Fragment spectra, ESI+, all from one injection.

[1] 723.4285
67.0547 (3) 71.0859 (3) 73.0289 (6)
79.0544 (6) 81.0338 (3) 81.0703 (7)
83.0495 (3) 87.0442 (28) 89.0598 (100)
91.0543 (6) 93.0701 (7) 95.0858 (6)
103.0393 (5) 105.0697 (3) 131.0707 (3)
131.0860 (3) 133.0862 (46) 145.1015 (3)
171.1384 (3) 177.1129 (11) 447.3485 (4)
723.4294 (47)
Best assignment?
By mass alone: 93.0701 C7H9+, 89.0598 C4H9O2+, 87.0442 C4H7O2+. Commonly read as 89.0598 (polyethylene glycol unit), though other structures fit. Tentative formulas, best first: C39H63O12+, score 0.16. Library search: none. Retention time: 6.7 min.

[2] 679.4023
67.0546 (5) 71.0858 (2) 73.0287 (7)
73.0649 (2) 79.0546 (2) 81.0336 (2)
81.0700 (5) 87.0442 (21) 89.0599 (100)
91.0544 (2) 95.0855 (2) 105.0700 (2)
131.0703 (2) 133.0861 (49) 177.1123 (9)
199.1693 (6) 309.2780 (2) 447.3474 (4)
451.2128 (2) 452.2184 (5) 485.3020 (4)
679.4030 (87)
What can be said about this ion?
[M+K]+ of C32H64O12; a weak lead is CCCCCCCCCCCC(=O)OCCOCCOCCOCCOCCOCCOCCOCCOCCOCCO or something close to it. Another ion of the same compound would help confirm this. Estimated probability 0.51. Retention time: 6.7 min.

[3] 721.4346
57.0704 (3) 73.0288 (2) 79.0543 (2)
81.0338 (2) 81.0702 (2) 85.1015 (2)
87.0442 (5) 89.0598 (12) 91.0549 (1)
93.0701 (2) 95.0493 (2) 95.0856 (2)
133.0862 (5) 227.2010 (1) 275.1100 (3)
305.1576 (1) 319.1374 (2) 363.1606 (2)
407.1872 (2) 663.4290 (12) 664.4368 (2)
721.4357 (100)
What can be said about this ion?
[M+Na]+ of C34H66O14; a weak lead is CCCCCCCCCCCC(=O)OCCOCCOCCOCCOCCOCCOCCOCCOCCOCCOCC(=O)O or something close to it. Estimated probability 0.70. Retention time: 6.7 min.
Possible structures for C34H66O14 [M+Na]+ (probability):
CCCCCCCCCCCC(=O)OCCOCCOCCOCCOCCOCCOCCOCCOCCOCCOCC(=O)O, p=0.70
none of these, p=0.30

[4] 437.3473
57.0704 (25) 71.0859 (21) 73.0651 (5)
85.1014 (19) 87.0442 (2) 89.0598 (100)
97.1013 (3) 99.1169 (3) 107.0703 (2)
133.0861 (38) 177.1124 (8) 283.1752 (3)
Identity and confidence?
[M+H]+ of C23H48O7; a weak lead is CCCCCCCCCCCOCCOCCOCCOCCOCCOCCO or something close to it. Likely class: Organooxygen compounds. Estimated probability 0.60. Retention time: 6.7 min.
Possible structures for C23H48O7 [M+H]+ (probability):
CCCCCCCCCCCOCCOCCOCCOCCOCCOCCO, p=0.60
none of these, p=0.40

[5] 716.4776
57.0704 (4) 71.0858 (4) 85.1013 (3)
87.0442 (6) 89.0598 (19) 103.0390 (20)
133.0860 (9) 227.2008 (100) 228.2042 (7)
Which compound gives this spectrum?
[M+NH4]+ of C34H66O14; a weak lead is CCCCCCCCCCCC(=O)OCCOCCOCCOCCOCCOCCOCCOCCOCCOCCOCC(=O)O or something close to it. Likely class: Carboxylic acids and derivatives. Estimated probability 0.64. Retention time: 6.7 min.
Possible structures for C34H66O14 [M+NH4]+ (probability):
CCCCCCCCCCCC(=O)OCCOCCOCCOCCOCCOCCOCCOCCOCCOCCOCC(=O)O, p=0.64
none of these, p=0.36

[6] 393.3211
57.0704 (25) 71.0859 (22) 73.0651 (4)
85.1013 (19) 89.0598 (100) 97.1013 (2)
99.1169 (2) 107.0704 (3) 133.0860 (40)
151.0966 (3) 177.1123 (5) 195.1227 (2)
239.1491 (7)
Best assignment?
[M+H]+ of C21H44O6; probably 2-[2-[2-[2-(2-undecoxyethoxy)ethoxy]ethoxy]ethoxy]ethanol, CCCCCCCCCCCOCCOCCOCCOCCOCCO or a near isomer. Likely class: Organooxygen compounds. Estimated probability 0.71. Retention time: 6.7 min.
Possible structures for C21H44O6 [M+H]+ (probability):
2-[2-[2-[2-(2-undecoxyethoxy)ethoxy]ethoxy]ethoxy]ethanol, CCCCCCCCCCCOCCOCCOCCOCCOCCO, p=0.71
none of these, p=0.29

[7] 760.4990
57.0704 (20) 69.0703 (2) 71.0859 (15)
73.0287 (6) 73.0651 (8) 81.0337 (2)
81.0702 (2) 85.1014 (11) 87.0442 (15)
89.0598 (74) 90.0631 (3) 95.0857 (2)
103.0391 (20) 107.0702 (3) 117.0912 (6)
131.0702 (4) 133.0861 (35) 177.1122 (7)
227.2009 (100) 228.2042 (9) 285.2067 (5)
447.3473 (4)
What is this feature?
By mass alone: 103.0391 C4H7O3+, 89.0598 C4H9O2+, 57.0704 C4H9+. Commonly read as 89.0598 (polyethylene glycol unit), though other structures fit. Formula: undetermined. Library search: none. Retention time: 6.7 min.

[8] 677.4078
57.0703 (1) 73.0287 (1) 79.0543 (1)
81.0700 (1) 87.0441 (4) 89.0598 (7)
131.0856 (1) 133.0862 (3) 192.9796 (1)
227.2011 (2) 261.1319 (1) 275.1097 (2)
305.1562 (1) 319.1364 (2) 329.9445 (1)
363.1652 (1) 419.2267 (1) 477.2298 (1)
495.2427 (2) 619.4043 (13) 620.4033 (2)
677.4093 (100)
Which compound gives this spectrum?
[M+Na]+ of C32H62O13; probably CCCCCCCCCCCC(=O)OCCOCCOCCOCCOCCOCCOCCOCCOCCOCC(=O)O or a near isomer. Estimated probability 0.72. Retention time: 6.7 min.
Possible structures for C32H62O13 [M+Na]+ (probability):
CCCCCCCCCCCC(=O)OCCOCCOCCOCCOCCOCCOCCOCCOCCOCC(=O)O, p=0.72
none of these, p=0.28

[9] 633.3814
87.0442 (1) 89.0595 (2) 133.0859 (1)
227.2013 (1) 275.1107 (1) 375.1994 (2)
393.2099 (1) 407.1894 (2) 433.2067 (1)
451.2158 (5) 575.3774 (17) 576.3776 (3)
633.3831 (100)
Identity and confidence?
[M+Na]+ of C30H58O12; probably CCCCCCCCCCCC(=O)OCCOCCOCCOCCOCCOCCOCCOCCOCC(=O)O or a near isomer. Likely class: Carboxylic acids and derivatives. Estimated probability 0.74. Retention time: 6.8 min.
Possible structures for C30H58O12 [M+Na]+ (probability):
CCCCCCCCCCCC(=O)OCCOCCOCCOCCOCCOCCOCCOCCOCC(=O)O, p=0.74
none of these, p=0.26

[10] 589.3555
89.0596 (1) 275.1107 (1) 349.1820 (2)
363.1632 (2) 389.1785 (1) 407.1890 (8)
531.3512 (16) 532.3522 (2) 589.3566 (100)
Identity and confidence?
[M+Na]+ of C28H54O11; probably CCCCCCCCCCCC(=O)OCCOCCOCCOCCOCCOCCOCCOCC(=O)O or a near isomer. Likely class: Carboxylic acids and derivatives. Estimated probability 0.74. Retention time: 6.8 min.
Possible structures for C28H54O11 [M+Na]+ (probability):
CCCCCCCCCCCC(=O)OCCOCCOCCOCCOCCOCCOCCOCC(=O)O, p=0.74
none of these, p=0.26

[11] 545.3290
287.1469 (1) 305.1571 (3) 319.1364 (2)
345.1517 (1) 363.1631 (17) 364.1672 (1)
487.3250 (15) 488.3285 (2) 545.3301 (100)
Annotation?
[M+Na]+ of C26H50O10; a weak lead is CCCCCCCCCCCC(=O)OCCOCCOCCOCCOCCOCCOCC(=O)O or something close to it. Estimated probability 0.68. Retention time: 6.8 min.
Possible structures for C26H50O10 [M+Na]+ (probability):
CCCCCCCCCCCC(=O)OCCOCCOCCOCCOCCOCCOCC(=O)O, p=0.68
polysorbate 20, CCCCCCCCCCCC(=O)OCCOCC(OCCO)C1OCC(OCCO)C1OCCO, p=0.04
none of these, p=0.28

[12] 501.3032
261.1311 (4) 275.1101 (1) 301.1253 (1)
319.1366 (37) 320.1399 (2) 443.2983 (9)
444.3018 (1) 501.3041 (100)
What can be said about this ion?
[M+Na]+ of C24H46O9; probably CCCCCCCCCCCC(=O)OCCOCCOCCOCCOCCOCC(=O)O or a near isomer. Likely class: Carboxylic acids and derivatives. Estimated probability 0.74. Retention time: 6.8 min.
Possible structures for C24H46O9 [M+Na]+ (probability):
CCCCCCCCCCCC(=O)OCCOCCOCCOCCOCCOCC(=O)O, p=0.74
none of these, p=0.26

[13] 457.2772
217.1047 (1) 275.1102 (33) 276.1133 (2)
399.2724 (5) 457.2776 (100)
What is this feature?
[M+Na]+ of C22H42O8; probably CCCCCCCCCCCC(=O)OCCOCCOCCOCCOCC(=O)O or a near isomer. Likely class: Carboxylic acids and derivatives. Estimated probability 0.70. Retention time: 6.8 min.
Possible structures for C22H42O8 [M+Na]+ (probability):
CCCCCCCCCCCC(=O)OCCOCCOCCOCCOCC(=O)O, p=0.70
none of these, p=0.30

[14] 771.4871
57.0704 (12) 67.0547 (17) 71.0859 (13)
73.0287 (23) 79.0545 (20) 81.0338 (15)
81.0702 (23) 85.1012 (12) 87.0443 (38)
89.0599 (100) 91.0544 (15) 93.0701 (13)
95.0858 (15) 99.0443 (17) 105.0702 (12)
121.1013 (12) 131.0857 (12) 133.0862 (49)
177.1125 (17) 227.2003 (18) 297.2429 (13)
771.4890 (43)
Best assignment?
Tentative composition C39H72NaO13+. Estimated probability 0.74. Retention time: 6.8 min.
Possible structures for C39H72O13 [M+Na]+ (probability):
CCCCCCCCCc1ccc(OCCOCCOCCOCCOCCOCCOCCOCCOCCOCCOCCOCCO)cc1, p=0.38
CCCCC(CCCC)c1ccc(OCCOCCOCCOCCOCCOCCOCCOCCOCCOCCOCCOCCO)cc1, p=0.04
none of these, p=0.58

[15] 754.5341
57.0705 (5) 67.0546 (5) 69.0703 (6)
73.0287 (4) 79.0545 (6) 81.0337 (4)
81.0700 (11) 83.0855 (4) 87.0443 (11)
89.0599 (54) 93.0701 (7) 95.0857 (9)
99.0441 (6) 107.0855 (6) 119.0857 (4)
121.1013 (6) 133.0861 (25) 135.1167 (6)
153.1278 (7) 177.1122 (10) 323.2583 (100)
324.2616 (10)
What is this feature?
By mass alone: 89.0599 C4H9O2+, 87.0443 C4H7O2+, 81.0700 C6H9+. Commonly read as 89.0599 (polyethylene glycol unit), though other structures fit. Formula: undetermined. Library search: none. Retention time: 6.8 min.

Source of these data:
Organism: Homo sapiens
Mass spectrometer: Q Exactive
Study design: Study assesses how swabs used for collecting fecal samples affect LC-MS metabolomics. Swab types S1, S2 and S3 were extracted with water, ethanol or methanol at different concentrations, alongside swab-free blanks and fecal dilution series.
Sample metadata: extract: 50% ethanol; material: feces; swab type: S1; method: C18 RP-UHPLC Q Exactive positive
Dataset: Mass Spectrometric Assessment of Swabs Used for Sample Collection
Tags: Swab, metabolomics, GNPS, feces
MassIVE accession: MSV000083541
